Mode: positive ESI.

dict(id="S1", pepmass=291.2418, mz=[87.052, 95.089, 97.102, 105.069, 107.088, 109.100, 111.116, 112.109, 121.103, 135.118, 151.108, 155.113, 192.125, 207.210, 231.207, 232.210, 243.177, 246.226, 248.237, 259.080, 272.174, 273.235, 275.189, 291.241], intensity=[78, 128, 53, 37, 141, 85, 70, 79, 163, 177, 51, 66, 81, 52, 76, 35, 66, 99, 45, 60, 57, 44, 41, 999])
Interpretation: The ion is C18H31N2O+. This scan alone may not settle the call. RT 341 s.

dict(id="S2", pepmass=311.2220, mz=[97.101, 107.083, 149.130, 179.177, 189.160, 193.123, 203.062, 207.137, 211.136, 223.131, 248.238, 255.225, 265.175, 267.121, 268.255, 271.225, 279.238, 292.224, 293.213, 293.265, 294.212, 309.208, 311.220], intensity=[41, 40, 48, 34, 38, 64, 40, 72, 60, 44, 34, 51, 42, 61, 59, 46, 65, 77, 999, 72, 209, 90, 167], ann=["C7H13+", "", "", "", "", "C12H17O2+", "", "C13H19O2+", "", "C13H19O3+ loss of C5H12O", "", "", "", "", "", "", "", "", "C18H29O3+ loss of H2O", "", "", "", "precursor"])
Interpretation: C18H31O4+; most likely C18H30O4 as [M+H]+. No structure assigned. RT 342 s.
Ranked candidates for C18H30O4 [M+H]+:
Plymuthipyranone B, CCCCCCCCCC1CC(=O)C(=C(O)CCC)C(=O)O1 (14%)
3-(1-hydroxyoctylidene)-6-pentyloxane-2,4-dione, CCCCCCCC(O)=C1C(=O)CC(CCCCC)OC1=O (4%)
something else (82%)

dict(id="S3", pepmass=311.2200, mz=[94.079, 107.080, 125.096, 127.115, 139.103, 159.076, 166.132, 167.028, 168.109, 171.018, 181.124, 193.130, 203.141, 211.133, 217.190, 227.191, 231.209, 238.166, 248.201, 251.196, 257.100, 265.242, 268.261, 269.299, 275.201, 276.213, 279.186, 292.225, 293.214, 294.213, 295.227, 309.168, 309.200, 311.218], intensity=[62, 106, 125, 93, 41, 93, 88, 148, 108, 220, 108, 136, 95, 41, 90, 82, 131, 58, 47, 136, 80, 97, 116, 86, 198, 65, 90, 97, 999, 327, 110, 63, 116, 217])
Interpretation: Best ion formula, uncertain: C18H31O4+. RT 343 s.

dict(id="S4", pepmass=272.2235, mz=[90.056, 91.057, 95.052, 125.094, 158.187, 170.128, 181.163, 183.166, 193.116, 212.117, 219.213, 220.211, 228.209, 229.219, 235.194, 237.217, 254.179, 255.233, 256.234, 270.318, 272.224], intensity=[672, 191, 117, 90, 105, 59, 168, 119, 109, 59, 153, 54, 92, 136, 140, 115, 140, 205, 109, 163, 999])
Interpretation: The ion is C15H30NO3+. This scan alone may not settle the call. RT 343 s.

dict(id="S5", pepmass=272.2219, mz=[81.069, 90.054, 95.088, 199.168, 211.202, 219.209, 220.885, 237.222, 254.214, 255.161, 255.233, 257.157, 272.222], intensity=[77, 999, 63, 38, 36, 35, 35, 82, 36, 47, 38, 47, 843], ann=["C6H9+", "C3H8NO2+", "", "", "", "", "", "", "", "", "", "", "precursor"])
Interpretation: C15H30NO3+; most likely C15H29NO3 as [M+H]+. No structure assigned. This scan alone may not settle the call. RT 344 s.

dict(id="S6", pepmass=255.2323, mz=[85.103, 95.089, 97.101, 99.114, 109.094, 111.080, 111.119, 123.116, 125.095, 127.150, 135.124, 136.114, 149.134, 153.156, 157.160, 177.161, 181.160, 185.187, 186.160, 195.173, 199.170, 209.112, 213.228, 219.211, 220.217, 237.180, 237.220, 238.149, 238.216, 252.873], intensity=[106, 198, 92, 169, 56, 173, 160, 232, 99, 252, 160, 81, 391, 50, 90, 130, 320, 110, 182, 110, 124, 110, 103, 999, 90, 99, 596, 95, 59, 36], ann=["", "", "C7H13+", "", "", "C7H11O+", "", "C9H15+", "C8H13O+", "", "", "", "", "", "C10H21O+ loss of C6H10O", "", "", "", "", "C13H23O+ loss of C3H8O", "C12H23O2+ loss of C4H8", "", "", "C16H27+ loss of 2 H2O", "", "", "C16H29O+ loss of H2O", "", "", ""])
Interpretation: C16H31O2+; most likely C16H30O2 as [M+H]+. No structure assigned. RT 344 s.

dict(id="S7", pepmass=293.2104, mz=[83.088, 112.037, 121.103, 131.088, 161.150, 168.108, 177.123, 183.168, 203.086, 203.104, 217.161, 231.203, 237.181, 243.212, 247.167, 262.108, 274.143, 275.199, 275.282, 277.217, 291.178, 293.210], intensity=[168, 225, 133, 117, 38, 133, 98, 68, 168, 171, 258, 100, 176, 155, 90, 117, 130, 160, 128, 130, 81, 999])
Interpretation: Best ion formula, uncertain: C18H29O3+. This scan alone may not settle the call. Much of the strong signal is not assigned to this ion. RT 344 s.

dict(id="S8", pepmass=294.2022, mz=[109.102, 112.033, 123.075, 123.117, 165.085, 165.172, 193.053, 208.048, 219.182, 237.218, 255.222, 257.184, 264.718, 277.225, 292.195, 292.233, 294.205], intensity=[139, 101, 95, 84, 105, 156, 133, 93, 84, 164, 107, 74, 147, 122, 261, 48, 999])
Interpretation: The ion is C15H29NNaO3+. Another ion of the same compound would help confirm this. RT 345 s.

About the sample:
Species: Homo sapiens
MS platform: maXis
Preparation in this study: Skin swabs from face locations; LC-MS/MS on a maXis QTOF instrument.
Run details: time: day 1, 24 hours after first use; material: facial skin swab; treatment: Colgate facial cleanser
Title: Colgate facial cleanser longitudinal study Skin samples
Keywords: Facial cleanser, skin, temporal
MassIVE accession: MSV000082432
